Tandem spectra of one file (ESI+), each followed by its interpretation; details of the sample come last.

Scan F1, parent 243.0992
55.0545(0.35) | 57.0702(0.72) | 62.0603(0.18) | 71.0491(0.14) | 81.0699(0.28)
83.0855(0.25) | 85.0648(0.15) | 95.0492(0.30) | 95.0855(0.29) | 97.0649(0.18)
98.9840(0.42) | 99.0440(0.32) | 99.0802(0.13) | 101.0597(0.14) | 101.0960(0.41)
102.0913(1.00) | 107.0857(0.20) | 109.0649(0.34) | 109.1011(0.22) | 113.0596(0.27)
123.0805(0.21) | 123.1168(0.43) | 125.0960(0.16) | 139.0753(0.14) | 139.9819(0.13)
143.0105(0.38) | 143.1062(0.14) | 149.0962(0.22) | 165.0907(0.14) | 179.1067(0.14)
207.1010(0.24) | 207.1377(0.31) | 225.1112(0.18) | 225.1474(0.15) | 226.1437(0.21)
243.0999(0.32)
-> Tentative composition C8H20O6P+. Retention 1.4 min.
Chance of each structure for C8H19O6P [M+H]+: 2-butoxyethyl 2-hydroxyethyl hydrogen phosphate, CCCCOCCOP(=O)(O)OCCO 0.22 | 2-(2-butoxyethoxy)ethyl dihydrogen phosphate, CCCCOCCOCCOP(=O)(O)O 0.05 | none of these 0.73
Fragment ions: 243.0999 = C8H20O6P+ (precursor) | 143.1062 = C8H15O2+ (loss of H5O4P) | 143.0105 = C2H8O5P+ (loss of C6H12O) | 139.0753 = C8H11O2+ (loss of H9O4P) | 125.0960 = C8H13O+ (loss of H7O5P) | 123.0805 = C8H11O+ (loss of H9O5P) | 113.0596 = C6H9O2+ (loss of C2H11O4P) | 109.1011 = C8H13+ (loss of H7O6P) | 109.0649 = C7H9O+ (loss of CH11O5P) | 107.0857 = C8H11+ (loss of H9O6P) | 101.0960 = C6H13O+ (loss of C2H7O5P) | 101.0597 = C5H9O2+ (loss of C3H11O4P) | 99.0802 = C6H11O+ (loss of C2H9O5P) | 99.0440 = C5H7O2+ (loss of C3H13O4P) | 98.9840 = H4O4P+ (loss of C8H16O2) | 97.0649 = C6H9O+ (loss of C2H11O5P) | 95.0855 = C7H11+ (loss of CH9O6P) | 95.0492 = C6H7O+ (loss of C2H13O5P) | 85.0648 = C5H9O+ (loss of C3H11O5P) | 83.0855 = C6H11+ (loss of C2H9O6P) | 81.0699 = C6H9+ (loss of C2H11O6P) | 71.0491 = C4H7O+ (loss of C4H13O5P) | 57.0702 = C4H9+ (loss of C4H11O6P) | 55.0545 = C4H7+ (loss of C4H13O6P)

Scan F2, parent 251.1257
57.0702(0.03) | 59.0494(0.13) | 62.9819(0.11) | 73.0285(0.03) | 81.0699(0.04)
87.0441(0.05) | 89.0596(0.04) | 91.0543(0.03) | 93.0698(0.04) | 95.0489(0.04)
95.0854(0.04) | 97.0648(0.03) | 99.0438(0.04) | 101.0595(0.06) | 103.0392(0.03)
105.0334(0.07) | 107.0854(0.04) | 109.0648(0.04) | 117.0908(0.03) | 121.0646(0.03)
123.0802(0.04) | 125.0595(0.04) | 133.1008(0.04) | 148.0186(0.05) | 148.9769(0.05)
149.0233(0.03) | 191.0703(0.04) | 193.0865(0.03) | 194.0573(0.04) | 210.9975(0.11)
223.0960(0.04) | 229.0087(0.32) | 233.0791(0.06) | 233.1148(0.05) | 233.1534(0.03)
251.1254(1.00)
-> C12H20NaO4+; most likely C12H20O4 as [M+Na]+. No structure assigned. This scan alone may not settle the call. Retention 1.4 min.
Fragment ions: 251.1254 = C12H20NaO4+ (precursor) | 233.1148 = C12H18NaO3+ (loss of H2O) | 133.1008 = C10H13+ (loss of C2H7NaO4) | 125.0595 = C7H9O2+ (loss of C5H11NaO2) | 123.0802 = C8H11O+ (loss of C4H9NaO3) | 121.0646 = C8H9O+ (loss of C4H11NaO3) | 117.0908 = C6H13O2+ (loss of C6H7NaO2) | 109.0648 = C7H9O+ (loss of C5H11NaO3) | 107.0854 = C8H11+ (loss of C4H9NaO4) | 105.0334 = C7H5O+ (loss of C5H15NaO3) | 103.0392 = C4H7O3+ (loss of C8H13NaO) | 101.0595 = C5H9O2+ (loss of C7H11NaO2) | 99.0438 = C5H7O2+ (loss of C7H13NaO2) | 97.0648 = C6H9O+ (loss of C6H11NaO3) | 95.0854 = C7H11+ (loss of C5H9NaO4) | 95.0489 = C6H7O+ (loss of C6H13NaO3) | 93.0698 = C7H9+ (loss of C5H11NaO4) | 91.0543 = C7H7+ (loss of C5H13NaO4) | 89.0596 = C4H9O2+ (loss of C8H11NaO2) | 87.0441 = C4H7O2+ (loss of C8H13NaO2) | 81.0699 = C6H9+ (loss of C6H11NaO4) | 73.0285 = C3H5O2+ (loss of C9H15NaO2) | 59.0494 = C3H7O+ (loss of C9H13NaO3) | 57.0702 = C4H9+ (loss of C8H11NaO4)

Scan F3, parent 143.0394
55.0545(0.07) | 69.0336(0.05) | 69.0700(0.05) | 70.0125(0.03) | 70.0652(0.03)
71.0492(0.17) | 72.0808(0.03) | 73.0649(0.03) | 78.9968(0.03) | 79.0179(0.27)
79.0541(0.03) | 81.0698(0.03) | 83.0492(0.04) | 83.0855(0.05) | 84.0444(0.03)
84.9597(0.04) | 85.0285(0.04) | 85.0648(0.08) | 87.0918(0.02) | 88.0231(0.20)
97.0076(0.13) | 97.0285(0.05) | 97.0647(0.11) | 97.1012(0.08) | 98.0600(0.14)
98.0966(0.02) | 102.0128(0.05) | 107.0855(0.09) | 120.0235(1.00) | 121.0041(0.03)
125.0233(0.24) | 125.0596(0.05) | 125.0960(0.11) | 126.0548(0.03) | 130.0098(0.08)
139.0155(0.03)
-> By mass alone: 98.0600 C5H8NO+, 97.0647 C6H9O+, 71.0492 C4H7O+, 69.0700 C5H9+. No formula scored well. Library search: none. Retention 1.4 min.

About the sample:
Source given for the study: built environment
Acquired on: Q Exactive
Sample metadata: extract: 50% ethanol; material: metal surface swab; method: C18 positive ESI Q Exactive Plus; surface location: flag; setting: office building
Title: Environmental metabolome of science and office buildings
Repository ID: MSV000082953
